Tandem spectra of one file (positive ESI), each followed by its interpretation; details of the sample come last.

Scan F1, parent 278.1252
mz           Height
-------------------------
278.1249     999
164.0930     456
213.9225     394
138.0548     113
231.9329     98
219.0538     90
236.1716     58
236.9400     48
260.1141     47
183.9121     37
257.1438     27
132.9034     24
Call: Tentative composition C12H16N5O3+. Observed at 0.6 min.

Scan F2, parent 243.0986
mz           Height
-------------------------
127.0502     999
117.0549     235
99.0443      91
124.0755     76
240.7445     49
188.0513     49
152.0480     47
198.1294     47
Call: Likely Thymidine, Cc1cn(C2CC(O)C(CO)O2)c(=O)[nH]c1=O (C10H14N2O5, [M+H]+). (p = 0.84). Observed at 0.6 min.
Candidates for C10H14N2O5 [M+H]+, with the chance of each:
Thymidine, Cc1cn(C2CC(O)C(CO)O2)c(=O)[nH]c1=O: 0.84
CC=C1C(=O)NC(=O)N1C1CC(O)C(CO)O1: 0.04
none of these: 0.12
Peak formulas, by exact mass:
99.0443 C5H7O2+
117.0549 C5H9O3+ from *C1CC(O)C(CO)O1
124.0755 C7H10NO+
127.0502 C5H7N2O2+ from *n1cc(C)c(=O)[nH]c1=O

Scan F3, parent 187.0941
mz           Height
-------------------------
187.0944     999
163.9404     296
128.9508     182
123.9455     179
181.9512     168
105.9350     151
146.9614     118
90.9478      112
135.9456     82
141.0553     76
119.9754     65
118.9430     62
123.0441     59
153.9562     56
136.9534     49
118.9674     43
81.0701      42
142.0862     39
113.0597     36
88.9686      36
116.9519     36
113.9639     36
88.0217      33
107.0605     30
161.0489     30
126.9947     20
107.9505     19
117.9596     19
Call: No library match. No confident formula. Small ions: 141.0553 C7H9O3+, 107.0605 C6H7N2+. Observed at 0.6 min.

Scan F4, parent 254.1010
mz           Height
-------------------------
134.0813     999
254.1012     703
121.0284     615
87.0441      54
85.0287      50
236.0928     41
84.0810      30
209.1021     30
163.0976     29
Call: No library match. Candidate ion formulas, none certain: C12H16NO5+ (score 0.84, explains 94%). The first would be C12H15NO5 as [M+H]+. Assuming C12H16NO5+: peaks explained: 236.0928 C12H14NO4+, 134.0813 C5H12NO3+, 121.0284 C7H5O2+, 87.0441 C4H7O2+, 85.0287 C4H5O2+. Observed at 0.6 min.

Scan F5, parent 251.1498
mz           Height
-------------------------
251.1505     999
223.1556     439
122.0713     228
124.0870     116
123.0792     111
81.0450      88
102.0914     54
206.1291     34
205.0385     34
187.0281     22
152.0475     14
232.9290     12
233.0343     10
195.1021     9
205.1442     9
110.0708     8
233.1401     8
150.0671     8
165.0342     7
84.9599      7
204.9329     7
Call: Ion C12H19N4O2+, likely [M+H]+ of C12H18N4O2; structure open. (p = 0.74). Observed at 0.6 min.
Candidates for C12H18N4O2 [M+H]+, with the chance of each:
CC(=CCCO)N(C=O)Cc1cnc(C)nc1N: 0.19
CCC(=O)C(C)N(C=O)Cc1cnc(C)nc1N (in silico): 0.09
none of these: 0.72
Peak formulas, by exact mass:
81.0450 C4H5N2+
102.0914 C5H12NO+
122.0713 C6H8N3+
123.0792 C6H9N3+•
124.0870 C6H10N3+
206.1291 C11H16N3O+ (CH3NO lost)
223.1556 C11H19N4O+ (CO lost)
251.1505 precursor

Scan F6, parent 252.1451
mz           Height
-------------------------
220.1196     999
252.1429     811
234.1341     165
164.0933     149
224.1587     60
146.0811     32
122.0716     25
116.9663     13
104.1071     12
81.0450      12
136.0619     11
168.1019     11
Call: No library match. Candidate ion formulas, none certain: C10H22NO6+ (score 0.58, explains 62%). The first would be C10H21NO6 as [M+H]+. Assuming C10H22NO6+: fragment formulas: 234.1341 C10H20NO5+, 220.1196 C9H18NO5+. Precursor loses H2O to 234.1341, CH4O to 220.1196. Observed at 0.6 min.

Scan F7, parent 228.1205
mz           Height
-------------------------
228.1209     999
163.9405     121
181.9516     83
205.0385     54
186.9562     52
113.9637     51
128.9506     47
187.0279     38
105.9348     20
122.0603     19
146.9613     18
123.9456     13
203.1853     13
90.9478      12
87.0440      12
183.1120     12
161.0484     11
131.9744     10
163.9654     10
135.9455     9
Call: Ion formula C9H19NNaO4+; adduct and structure open. Another ion of the same compound would help confirm this. Observed at 0.6 min.

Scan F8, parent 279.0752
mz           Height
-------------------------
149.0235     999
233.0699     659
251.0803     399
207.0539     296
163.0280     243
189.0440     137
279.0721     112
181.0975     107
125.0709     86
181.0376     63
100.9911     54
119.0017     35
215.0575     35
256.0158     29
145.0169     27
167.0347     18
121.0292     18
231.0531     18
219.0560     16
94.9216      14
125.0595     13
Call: Likely calcium adduct ion: CaC9H19O7+. (p = 0.51). Observed at 0.6 min.

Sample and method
Species: Amycolatopsis
Instrument: Q-Exactive
Study design: Non-targeted MS/MS profiling of extracts from Amycolatopsis cell cultures, with blank runs included.
Preparation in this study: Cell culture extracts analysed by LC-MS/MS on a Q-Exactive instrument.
Method: Q-Exactive LC-MS/MS
Material: cell culture extract
Study: Amycolatopsis Extracts
